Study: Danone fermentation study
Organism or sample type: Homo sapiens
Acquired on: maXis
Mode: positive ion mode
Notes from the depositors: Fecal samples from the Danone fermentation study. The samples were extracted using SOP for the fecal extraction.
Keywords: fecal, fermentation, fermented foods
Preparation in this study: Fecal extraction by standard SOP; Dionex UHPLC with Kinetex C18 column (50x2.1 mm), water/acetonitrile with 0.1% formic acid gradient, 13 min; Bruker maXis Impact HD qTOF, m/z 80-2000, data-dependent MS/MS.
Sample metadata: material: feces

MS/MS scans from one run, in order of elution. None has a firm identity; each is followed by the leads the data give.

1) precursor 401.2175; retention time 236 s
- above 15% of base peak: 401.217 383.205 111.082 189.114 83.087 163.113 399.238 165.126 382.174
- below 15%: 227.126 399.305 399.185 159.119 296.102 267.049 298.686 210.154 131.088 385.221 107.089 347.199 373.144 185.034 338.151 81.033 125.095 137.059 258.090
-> Best ion formula, uncertain: C20H33O8+.

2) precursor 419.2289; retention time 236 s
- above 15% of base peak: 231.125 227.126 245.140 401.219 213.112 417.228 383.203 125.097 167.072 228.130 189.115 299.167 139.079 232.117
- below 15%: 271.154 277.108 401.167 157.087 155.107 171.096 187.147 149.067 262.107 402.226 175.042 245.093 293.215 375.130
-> Best ion formula, uncertain: C20H35O9+. A better scan would help confirm this.

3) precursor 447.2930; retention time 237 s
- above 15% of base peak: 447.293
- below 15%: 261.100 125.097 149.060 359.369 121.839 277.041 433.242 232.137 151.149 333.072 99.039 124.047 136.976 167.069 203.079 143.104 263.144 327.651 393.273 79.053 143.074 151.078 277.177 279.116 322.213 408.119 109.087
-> Best ion formula, uncertain: C21H44NaO8+. This ion alone may not settle the call.

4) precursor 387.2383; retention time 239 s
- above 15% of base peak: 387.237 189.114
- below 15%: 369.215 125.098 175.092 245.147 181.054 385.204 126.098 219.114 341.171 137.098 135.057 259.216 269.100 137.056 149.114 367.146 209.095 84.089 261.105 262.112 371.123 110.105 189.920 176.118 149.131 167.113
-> Best ion formula, uncertain: C20H35O7+. A better scan would help confirm this.

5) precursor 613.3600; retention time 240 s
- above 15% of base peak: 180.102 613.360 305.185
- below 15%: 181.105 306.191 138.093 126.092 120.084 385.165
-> Best ion formula, uncertain: C33H49N4O7+. Class: Tetrapyrroles and derivatives.
Peak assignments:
  613.360 C33H49N4O7+ precursor
  305.185 C17H25N2O3+
  180.102 C10H14NO2+

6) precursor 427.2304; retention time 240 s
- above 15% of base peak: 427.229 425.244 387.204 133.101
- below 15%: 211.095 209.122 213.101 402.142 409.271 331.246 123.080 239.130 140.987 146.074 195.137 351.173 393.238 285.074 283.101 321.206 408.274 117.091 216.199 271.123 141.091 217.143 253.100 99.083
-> Composition C20H36NaO8+; not identified further. This ion alone may not settle the call.

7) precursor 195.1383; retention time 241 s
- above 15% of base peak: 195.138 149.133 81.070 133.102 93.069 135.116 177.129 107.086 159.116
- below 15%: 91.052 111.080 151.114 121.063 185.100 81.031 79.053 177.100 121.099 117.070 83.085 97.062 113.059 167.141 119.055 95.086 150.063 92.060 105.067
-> Composition C12H19O2+; not identified further. A better scan would help confirm this.
Chance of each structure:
  Dihydrojasmonic Acid, CCCCCC1C(=O)CCC1CC(=O)O as [M+H-H2O]+: 0.10
  Cnidilide, CCCCC1OC(=O)C2C=CCCC12 as [M+H]+: 0.06
  CC12CCCC13CCCCC3C(=O)O2 as [M+H]+: 0.03
  8-oxatricyclo[5.3.3.01,7]tridecan-9-one, O=C1CC23CCCCCC2(CCC3)O1 as [M+H]+: 0.03
  none of these: 0.78
Peak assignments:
  195.138 C12H19O2+ precursor
  159.116 C12H15+ (2 H2O lost)
  149.133 C11H17+ (CH2O2 lost)
  133.102 C10H13+ (C2H6O2 lost)
  117.070 C9H9+ (C3H10O2 lost)
  113.059 C6H9O2+ (C6H10 lost)
  111.080 C7H11O+ (C5H8O lost)
  107.086 C8H11+ (C4H8O2 lost)
  95.086 C7H11+
  93.069 C7H9+
  83.085 C6H11+
  81.070 C6H9+

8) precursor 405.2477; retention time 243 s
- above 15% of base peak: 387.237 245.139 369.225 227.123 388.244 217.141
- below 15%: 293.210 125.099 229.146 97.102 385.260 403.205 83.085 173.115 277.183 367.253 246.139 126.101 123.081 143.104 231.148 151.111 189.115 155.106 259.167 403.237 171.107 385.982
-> Best ion formula, uncertain: C20H37O8+. A better scan would help confirm this.
Peak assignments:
  387.237 C20H35O7+ (H2O lost)
  293.210 C18H29O3+
  245.139 C12H21O5+
  155.106 C9H15O2+
  151.111 C10H15O+
  123.081 C8H11O+
  97.102 C7H13+
  83.085 C6H11+

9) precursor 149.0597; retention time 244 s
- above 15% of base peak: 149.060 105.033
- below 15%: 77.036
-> Composition C9H9O2+; not identified further. A better scan would help confirm this.
Chance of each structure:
  Cinnamic acid, O=C(O)C=Cc1ccccc1 as [M+H]+: 0.21
  Vinyl benzoate, C=COC(=O)c1ccccc1 as [M+H]+: 0.07
  2-Hydroxyethyl benzoate, O=C(OCCO)c1ccccc1 as [M+H-H2O]+: 0.05
  2-phenyl-1,3-dioxolan-2-ol, OC1(c2ccccc2)OCCO1 as [M+H-H2O]+: 0.03
  none of these: 0.64
Peak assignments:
  149.060 C9H9O2+ precursor
  105.033 C7H5O+ (C2H4O lost)

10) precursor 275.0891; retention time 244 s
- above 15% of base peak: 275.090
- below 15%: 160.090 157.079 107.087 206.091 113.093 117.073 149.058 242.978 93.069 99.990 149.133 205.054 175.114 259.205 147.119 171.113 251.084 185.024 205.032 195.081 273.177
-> Best ion formula, uncertain: C13H16NaO5+. This ion alone may not settle the call.

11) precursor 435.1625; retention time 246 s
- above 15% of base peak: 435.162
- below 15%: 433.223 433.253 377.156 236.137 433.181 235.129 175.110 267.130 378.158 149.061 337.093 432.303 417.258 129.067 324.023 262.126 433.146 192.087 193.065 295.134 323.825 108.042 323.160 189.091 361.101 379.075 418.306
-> Best ion formula, uncertain: C20H28NaO9+. A better scan would help confirm this.

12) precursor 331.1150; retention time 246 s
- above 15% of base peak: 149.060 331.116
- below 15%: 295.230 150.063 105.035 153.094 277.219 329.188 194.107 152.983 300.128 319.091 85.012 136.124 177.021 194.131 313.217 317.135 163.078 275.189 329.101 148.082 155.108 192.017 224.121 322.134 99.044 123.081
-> Best ion formula, uncertain: C16H20NaO6+.
Peak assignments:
  331.116 C16H20NaO6+ precursor
  149.060 C9H9O2+

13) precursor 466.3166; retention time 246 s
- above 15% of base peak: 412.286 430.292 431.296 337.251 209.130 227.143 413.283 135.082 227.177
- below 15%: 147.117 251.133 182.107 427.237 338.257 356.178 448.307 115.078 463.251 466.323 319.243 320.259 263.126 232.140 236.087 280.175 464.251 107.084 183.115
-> [M+H]+ of C26H43NO6; a weak lead is glycocholic acid, CC(CCC(=O)NCC(=O)O)C1CCC2C3C(O)CC4CC(O)CCC4(C)C3CC(O)C12C or something close to it.

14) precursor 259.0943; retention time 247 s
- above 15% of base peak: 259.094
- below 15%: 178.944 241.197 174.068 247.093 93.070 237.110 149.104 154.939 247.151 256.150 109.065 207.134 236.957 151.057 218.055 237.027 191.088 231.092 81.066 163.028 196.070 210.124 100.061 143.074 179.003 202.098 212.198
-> Best ion formula, uncertain: C13H16NaO4+. A better scan would help confirm this.

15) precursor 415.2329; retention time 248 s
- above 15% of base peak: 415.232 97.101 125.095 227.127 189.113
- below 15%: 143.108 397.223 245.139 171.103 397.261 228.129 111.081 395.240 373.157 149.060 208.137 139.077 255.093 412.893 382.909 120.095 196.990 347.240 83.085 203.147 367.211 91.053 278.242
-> Composition C21H35O8+; not identified further. A better scan would help confirm this.
Peak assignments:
  415.232 C21H35O8+ precursor
  397.223 C21H33O7+ (H2O lost)
  367.211 C20H31O6+ (CH4O2 lost)
  245.139 C12H21O5+
  189.113 C9H17O4+
  149.060 C9H9O2+
  143.108 C8H15O2+
  125.095 C8H13O+
  111.081 C7H11O+
  97.101 C7H13+
  83.085 C6H11+

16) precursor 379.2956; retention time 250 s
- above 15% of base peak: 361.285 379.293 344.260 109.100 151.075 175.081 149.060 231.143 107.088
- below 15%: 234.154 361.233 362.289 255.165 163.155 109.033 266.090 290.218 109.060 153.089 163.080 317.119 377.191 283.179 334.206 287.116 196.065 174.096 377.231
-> Best ion formula, uncertain: C22H39N2O3+.

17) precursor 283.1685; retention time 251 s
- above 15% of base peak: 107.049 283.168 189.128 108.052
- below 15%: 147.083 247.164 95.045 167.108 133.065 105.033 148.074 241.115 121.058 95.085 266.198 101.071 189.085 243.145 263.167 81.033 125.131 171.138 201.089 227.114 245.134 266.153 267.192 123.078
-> Likely formula C19H22O2 ([M+H]+, ion C19H23O2+). A better scan would help confirm this.
Peak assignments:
  283.168 C19H23O2+ precursor
  189.128 C13H17O+ (C6H6O lost)
  133.065 C9H9O+
  107.049 C7H7O+
  105.033 C7H5O+
  95.085 C7H11+

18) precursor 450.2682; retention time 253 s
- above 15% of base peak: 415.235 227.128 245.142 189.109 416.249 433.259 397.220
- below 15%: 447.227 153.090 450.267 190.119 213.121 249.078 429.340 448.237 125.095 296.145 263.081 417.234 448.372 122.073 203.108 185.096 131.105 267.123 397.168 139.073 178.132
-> Composition C21H40NO9+; not identified further. A better scan would help confirm this.

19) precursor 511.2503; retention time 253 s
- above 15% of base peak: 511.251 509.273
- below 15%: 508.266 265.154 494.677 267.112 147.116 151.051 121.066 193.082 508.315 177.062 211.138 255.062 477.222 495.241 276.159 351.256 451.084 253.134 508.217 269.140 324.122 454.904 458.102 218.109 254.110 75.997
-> Small ions: 147.116 C11H15+.
